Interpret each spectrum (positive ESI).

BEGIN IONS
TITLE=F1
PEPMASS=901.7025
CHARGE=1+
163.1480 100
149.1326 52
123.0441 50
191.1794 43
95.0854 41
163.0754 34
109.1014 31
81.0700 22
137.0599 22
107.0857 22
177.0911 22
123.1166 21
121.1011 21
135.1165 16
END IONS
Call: By mass alone: 163.1480 C12H19+, 149.1326 C11H17+, 123.1166 C9H15+, 123.0441 C7H7O2+, 109.1014 C8H13+, 107.0857 C8H11+, 95.0854 C7H11+, 81.0700 C6H9+. No confident formula. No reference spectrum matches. Retention 330 s.

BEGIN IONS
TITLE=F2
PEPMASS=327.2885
123.0440 100
81.0700 69 C6H9+
95.0855 46 C7H11+
149.1324 43 C11H17+
327.2915 39 C20H39O3+ (precursor)
109.1012 34 C8H13+
121.1011 29
163.0753 26
107.0855 24 C8H11+
57.0703 22 C4H9+
163.1480 20 C12H19+
135.1167 19
71.0858 17 C5H11+
123.1167 17 C9H15+
END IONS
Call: The ion is C20H39O3+. Retention 330 s.

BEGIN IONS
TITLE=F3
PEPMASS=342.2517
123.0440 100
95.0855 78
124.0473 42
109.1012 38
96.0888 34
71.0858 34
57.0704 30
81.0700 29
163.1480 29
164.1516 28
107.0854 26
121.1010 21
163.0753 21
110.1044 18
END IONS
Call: By mass alone: 163.1480 C12H19+, 123.0440 C7H7O2+, 109.1012 C8H13+, 107.0854 C8H11+, 95.0855 C7H11+, 81.0700 C6H9+, 71.0858 C5H11+, 57.0704 C4H9+. No confident formula. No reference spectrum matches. Retention 331 s.

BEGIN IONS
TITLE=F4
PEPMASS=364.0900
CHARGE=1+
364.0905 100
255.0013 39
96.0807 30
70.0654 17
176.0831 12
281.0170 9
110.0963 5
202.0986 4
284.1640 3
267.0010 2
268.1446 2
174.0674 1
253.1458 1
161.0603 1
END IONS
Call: Formula candidates: C12H19N3O8P+ 0.53; C18H23BrNO2+ 0.35; C17H15N3NaO5+ 0.10. The first would be C12H18N3O8P as [M+H]+. Assuming C12H19N3O8P+: assigned ions: 281.0170 C7H10N2O8P+, 267.0010 C6H8N2O8P+, 255.0013 C5H8N2O8P+, 110.0963 C7H12N+, 96.0807 C6H10N+, 70.0654 C4H8N+. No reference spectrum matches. Retention 334 s.

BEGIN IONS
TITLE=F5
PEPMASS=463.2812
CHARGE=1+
155.0102 100
136.9997 79
327.2891 65
463.2817 43 C28H40NaO4+ (precursor)
98.9841 42
95.0855 30 C7H11+
81.0700 21 C6H9+
57.0339 20 C3H5O+
57.0703 20 C4H9+
109.1011 19 C8H13+
211.0364 17 C11H8NaO3+
71.0858 15 C5H11+
83.0856 15 C6H11+
193.0257 14 C11H6NaO2+
END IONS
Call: Best ion formula, uncertain: C28H40NaO4+. This ion alone may not settle the call. Retention 337 s.

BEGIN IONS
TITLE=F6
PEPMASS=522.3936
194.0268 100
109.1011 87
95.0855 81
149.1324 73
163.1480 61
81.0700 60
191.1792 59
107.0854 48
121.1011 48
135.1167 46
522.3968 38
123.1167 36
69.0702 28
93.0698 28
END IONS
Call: By mass alone: 163.1480 C12H19+, 149.1324 C11H17+, 123.1167 C9H15+, 109.1011 C8H13+, 107.0854 C8H11+, 95.0855 C7H11+, 93.0698 C7H9+, 81.0700 C6H9+, 69.0702 C5H9+. Formula candidates: C26H56N3O5S+ 0.12. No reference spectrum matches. Retention 339 s.

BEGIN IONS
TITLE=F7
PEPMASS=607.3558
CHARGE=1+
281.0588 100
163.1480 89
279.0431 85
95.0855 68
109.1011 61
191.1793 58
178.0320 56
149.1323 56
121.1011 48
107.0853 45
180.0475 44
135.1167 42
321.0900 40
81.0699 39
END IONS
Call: By mass alone: 163.1480 C12H19+, 149.1323 C11H17+, 109.1011 C8H13+, 107.0853 C8H11+, 95.0855 C7H11+, 81.0699 C6H9+. No confident formula. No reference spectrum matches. Retention 340 s.

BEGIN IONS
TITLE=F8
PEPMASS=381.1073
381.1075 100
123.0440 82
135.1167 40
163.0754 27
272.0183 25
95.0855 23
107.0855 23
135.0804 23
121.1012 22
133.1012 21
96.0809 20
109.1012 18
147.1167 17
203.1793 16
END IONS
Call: By mass alone: 147.1167 C11H15+, 135.0804 C9H11O+, 133.1012 C10H13+, 123.0440 C7H7O2+, 109.1012 C8H13+, 107.0855 C8H11+, 96.0809 C6H10N+, 95.0855 C7H11+. Formula candidates: C12H21N4O8S+ 0.27; C20H17N2O6+ 0.21. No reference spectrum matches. Retention 343 s.

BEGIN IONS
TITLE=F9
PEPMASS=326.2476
69.0702 100 C5H9+
326.2460 99 C22H32NO+ (precursor)
83.0856 76 C6H11+
95.0855 68 C7H11+
81.0700 66 C6H9+
55.0547 44 C4H7+
97.1012 43 C7H13+
96.0888 39
57.0340 38 C3H5O+
67.0546 37 C5H7+
84.0889 33
57.0703 32 C4H9+
70.0735 31
109.1011 29 C8H13+
END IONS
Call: Best ion formula, uncertain: C22H32NO+. Retention 344 s.

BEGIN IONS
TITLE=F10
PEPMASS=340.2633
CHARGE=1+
340.2633 100 C23H34NO+ (precursor)
163.1351 14 C11H17N+•
123.0440 14
95.0855 10 C7H11+
246.1851 8 C16H24NO+ (loss of C7H10)
81.0698 7 C6H9+
205.1583 6 C14H21O+
162.1273 6 C11H16N+
84.0808 6 C5H10N+
79.0543 6 C6H7+
133.1013 6 C10H13+
107.0854 5 C8H11+
123.1166 5 C9H15+
136.1116 5 C9H14N+
END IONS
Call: Best ion formula, uncertain: C23H34NO+. Retention 345 s.
Ranked candidates for C23H33NO [M+H]+: CC12CCC3C(CC=C4C=C(N5CCCC5)CCC43C)C1CCC2=O, p=0.35; [C-]#[N+]C(C)=C1CCC2C3CCC4=CC(C)(O)CCC4(C)C3CCC12C, p=0.04; [C-]#[N+]C(C)=C1CCC2C3CC=C4CC(C)(O)CCC4(C)C3CCC12C, p=0.03; something else, p=0.58

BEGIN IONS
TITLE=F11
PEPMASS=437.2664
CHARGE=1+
169.0260 100 C4H10O5P+
112.9998 71 CH6O4P+
325.2737 66 C20H37O3+
95.0854 15 C7H11+
69.0702 14 C5H9+
81.0699 12 C6H9+
97.1012 10 C7H13+
83.0856 10 C6H11+
135.1167 10
109.1010 10 C8H13+
178.1588 8
67.0546 7 C5H7+
121.1010 6
187.0373 5 C4H12O6P+
END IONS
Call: Ion C21H42O7P+, likely [M+H]+ of C21H41O7P; structure open. Retention 345 s.
Ranked candidates for C21H41O7P [M+H]+: CCCCCCCC=CCCCCCCCC(=O)OCC(O)COP(=O)(O)OC (in silico), p=0.16; something else, p=0.84

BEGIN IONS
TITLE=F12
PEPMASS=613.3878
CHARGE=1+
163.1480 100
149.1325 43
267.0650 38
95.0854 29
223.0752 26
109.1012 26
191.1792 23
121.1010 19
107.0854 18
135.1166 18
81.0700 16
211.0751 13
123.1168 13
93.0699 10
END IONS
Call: Formula candidates: C40H53O5+ 0.76; C32H57N2O7S+ 0.10. The first would be C40H52O5 as [M+H]+. Assuming C40H53O5+: fragment formulas: 267.0650 C16H11O4+, 223.0752 C15H11O2+, 211.0751 C14H11O2+, 191.1792 C14H23+, 163.1480 C12H19+, 149.1325 C11H17+, 123.1168 C9H15+, 109.1012 C8H13+, 107.0854 C8H11+, 95.0854 C7H11+, 93.0699 C7H9+, 81.0700 C6H9+. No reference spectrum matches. Retention 348 s.

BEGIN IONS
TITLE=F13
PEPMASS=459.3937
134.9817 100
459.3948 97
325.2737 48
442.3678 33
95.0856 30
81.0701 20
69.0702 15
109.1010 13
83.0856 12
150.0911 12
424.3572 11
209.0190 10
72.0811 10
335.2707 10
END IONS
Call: The ion is C29H51N2O2+. This scan alone may not settle the call. Retention 351 s.

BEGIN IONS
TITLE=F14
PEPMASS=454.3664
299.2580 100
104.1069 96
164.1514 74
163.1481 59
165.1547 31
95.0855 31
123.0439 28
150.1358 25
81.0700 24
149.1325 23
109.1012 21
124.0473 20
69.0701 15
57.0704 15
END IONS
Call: By mass alone: 163.1481 C12H19+, 149.1325 C11H17+, 123.0439 C7H7O2+, 109.1012 C8H13+, 104.1069 C5H14NO+, 95.0855 C7H11+, 81.0700 C6H9+, 69.0701 C5H9+, 57.0704 C4H9+. No confident formula. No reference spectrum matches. Retention 351 s.

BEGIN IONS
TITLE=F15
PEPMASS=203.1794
203.1793 100 C15H23+ (precursor)
123.0439 72
147.1167 49 C11H15+ (loss of C4H8)
161.0596 43
133.1010 41 C10H13+ (loss of C5H10)
95.0855 34 C7H11+
119.0854 29 C9H11+ (loss of C6H12)
81.0700 24 C6H9+
147.0439 23
185.1322 22
161.1324 21 C12H17+ (loss of C3H6)
109.1011 21 C8H13+ (loss of C7H10)
121.1011 21
107.0855 20 C8H11+ (loss of C7H12)
END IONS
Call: The ion is C15H23+. May be an in-source fragment. Retention 354 s.

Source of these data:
Source given for the study: environmental samples
MS platform: Q Exactive
Method: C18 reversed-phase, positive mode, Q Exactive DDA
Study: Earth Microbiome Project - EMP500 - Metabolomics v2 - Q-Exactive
